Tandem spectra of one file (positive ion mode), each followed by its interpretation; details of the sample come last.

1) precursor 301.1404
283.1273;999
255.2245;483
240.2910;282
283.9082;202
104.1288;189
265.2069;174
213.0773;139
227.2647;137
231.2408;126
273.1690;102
The ion is C16H22NaO4+. This ion alone may not settle the call. Much of the strong signal is not assigned to this ion. RT = 432 s

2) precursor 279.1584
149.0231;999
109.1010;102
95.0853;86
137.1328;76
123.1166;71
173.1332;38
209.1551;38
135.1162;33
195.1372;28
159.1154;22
[M+H]+ of C16H22O4; a weak lead is Dibutyl phthalate, CCCCOC(=O)c1ccccc1C(=O)OCCCC or something close to it. Class: Benzene and substituted derivatives. RT = 433 s.
Candidates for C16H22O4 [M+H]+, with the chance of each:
Dibutyl phthalate, CCCCOC(=O)c1ccccc1C(=O)OCCCC: 50%
Diisobutyl phthalate, CC(C)COC(=O)c1ccccc1C(=O)OCC(C)C: 7%
MEHP, CCCCC(CC)COC(=O)c1ccccc1C(=O)O: 5%
none of these: 38%
Assigned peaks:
95.0853: C7H11+
109.1010: C8H13+
123.1166: C9H15+
137.1328: C10H17+
149.0231: C8H5O3+

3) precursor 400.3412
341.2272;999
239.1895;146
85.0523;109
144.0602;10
The ion is C23H46NO4+. Much of the strong signal is not assigned to this ion. RT = 435 s

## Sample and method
Species: Homo sapiens
Mass spectrometer: LTQ Velos ETD
Method: LC-MS/MS lipidomics positive mode
Clinical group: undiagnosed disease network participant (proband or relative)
Material: blood plasma
Data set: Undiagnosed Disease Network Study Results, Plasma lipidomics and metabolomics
